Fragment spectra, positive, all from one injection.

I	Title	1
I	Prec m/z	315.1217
149.0591: 999 = C9H9O2+,
313.1809: 103,
105.0331: 47 = C7H5O+,
223.0652: 45,
150.0617: 44,
271.2012: 36,
93.0643: 32,
91.0514: 31,
167.0718: 31,
77.0355: 31,
195.0647: 28,
282.2816: 27,
106.0744: 25,
299.0646: 25,
225.0457: 24,
259.2145: 24,
268.2492: 24,
281.0506: 21
END
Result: Likely formula C18H18O5 ([M+H]+, ion C18H19O5+). Retention 7.4 min.

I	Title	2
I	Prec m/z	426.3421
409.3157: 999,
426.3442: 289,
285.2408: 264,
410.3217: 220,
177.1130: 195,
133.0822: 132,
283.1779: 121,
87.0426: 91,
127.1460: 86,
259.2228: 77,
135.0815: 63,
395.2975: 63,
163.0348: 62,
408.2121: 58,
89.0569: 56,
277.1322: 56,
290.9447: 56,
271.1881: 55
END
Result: Ion formula probably C21H48NO7+. This ion alone may not settle the call. Retention 7.4 min.

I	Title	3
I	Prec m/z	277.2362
151.0951: 999 = C6H15O4+,
89.0573: 415,
133.0848: 110,
277.2332: 89 = C15H33O4+ (precursor),
85.0985: 51,
107.0693: 45 = C4H11O3+,
152.0990: 42,
151.1491: 37,
249.1521: 34,
262.2538: 31,
161.1302: 30,
127.1213: 29,
89.0866: 27,
131.0485: 27,
149.1337: 26,
177.1570: 25,
126.0930: 24,
113.1008: 23
END
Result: Likely formula C15H32O4 ([M+H]+, ion C15H33O4+). A better scan would help confirm this. Retention 7.4 min.
Candidates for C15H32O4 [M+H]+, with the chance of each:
  2-[2-(2-nonoxyethoxy)ethoxy]ethanol, CCCCCCCCCOCCOCCOCCO (36%)
  other (64%)

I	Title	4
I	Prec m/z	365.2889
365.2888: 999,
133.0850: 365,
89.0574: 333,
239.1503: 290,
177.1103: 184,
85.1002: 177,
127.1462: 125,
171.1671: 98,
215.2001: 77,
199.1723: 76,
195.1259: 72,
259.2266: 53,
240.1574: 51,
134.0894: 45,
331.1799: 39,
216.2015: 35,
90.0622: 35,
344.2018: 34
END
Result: Ion formula probably C19H41O6+. A better scan would help confirm this. Retention 7.4 min.

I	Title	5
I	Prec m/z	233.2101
107.0687: 999 = C4H11O3+,
89.0581: 595,
233.2066: 287,
171.1737: 200 = C11H23O+ loss of C2H6O2,
85.1006: 147 = C6H13+,
127.1462: 82,
108.0711: 33,
209.9798: 23,
231.1723: 21,
204.0874: 19,
180.0366: 17,
155.1454: 16,
176.9199: 16,
90.0606: 15,
179.1232: 14,
187.1440: 13,
215.1429: 13
END
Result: Ion formula probably C13H29O3+. The call may need more than this one scan. Retention 7.4 min.
Candidates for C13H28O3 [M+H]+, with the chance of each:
  2-(2-nonoxyethoxy)ethanol, CCCCCCCCCOCCOCCO (19%)
  2-[2-(7-methyloctoxy)ethoxy]ethanol, CC(C)CCCCCCOCCOCCO (7%)
  other (74%)

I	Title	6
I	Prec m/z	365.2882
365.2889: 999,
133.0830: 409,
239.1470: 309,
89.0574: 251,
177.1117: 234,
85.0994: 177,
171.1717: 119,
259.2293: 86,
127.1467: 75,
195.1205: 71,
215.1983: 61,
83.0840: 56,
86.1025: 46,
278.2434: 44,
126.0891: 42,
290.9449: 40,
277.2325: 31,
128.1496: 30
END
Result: Ion formula probably C19H41O6+. A better scan would help confirm this. Retention 7.4 min.

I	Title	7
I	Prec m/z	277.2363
151.0952: 999 = C6H15O4+,
89.0583: 713,
277.2357: 463 = C15H33O4+ (precursor),
133.0845: 277,
171.1723: 107 = C11H23O+,
152.0977: 94,
85.1002: 72 = C6H13+,
127.1458: 71,
107.0675: 70,
215.1980: 63,
90.0604: 29,
131.0456: 26,
134.0886: 17,
87.0419: 16,
91.0735: 10,
134.0695: 10
END
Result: Likely formula C15H32O4 ([M+H]+, ion C15H33O4+). A better scan would help confirm this. Retention 7.5 min.
Candidates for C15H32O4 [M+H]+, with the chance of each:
  2-[2-(2-nonoxyethoxy)ethoxy]ethanol, CCCCCCCCCOCCOCCOCCO (36%)
  other (64%)

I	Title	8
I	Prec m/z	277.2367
151.0949: 999 = C6H15O4+,
89.0580: 728,
277.2365: 517 = C15H33O4+ (precursor),
133.0843: 360,
85.1000: 135 = C6H13+,
171.1729: 73 = C11H23O+,
107.0688: 61 = C4H11O3+,
215.1975: 56,
152.0992: 55,
127.1472: 51 = C9H19+,
90.0623: 41,
134.0882: 15,
131.0491: 13,
83.0838: 13,
128.1511: 13
END
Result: [M+H]+ of C15H32O4, probably 2-[2-(2-nonoxyethoxy)ethoxy]ethanol, CCCCCCCCCOCCOCCOCCO. Retention 7.5 min.
Candidates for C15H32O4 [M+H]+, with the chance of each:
  2-[2-(2-nonoxyethoxy)ethoxy]ethanol, CCCCCCCCCOCCOCCOCCO (72%)
  2-[2-[2-(2-methyloctoxy)ethoxy]ethoxy]ethanol, CCCCCCC(C)COCCOCCOCCO (3%)
  other (25%)

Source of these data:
Source given for the study: Sediment community
MS platform: maXis
Material: sediment extract
Method: maXis
Project: Standards and Controls Relating to Belizean Sediment Metabolome Analysis
Keywords: Sediment metabolome
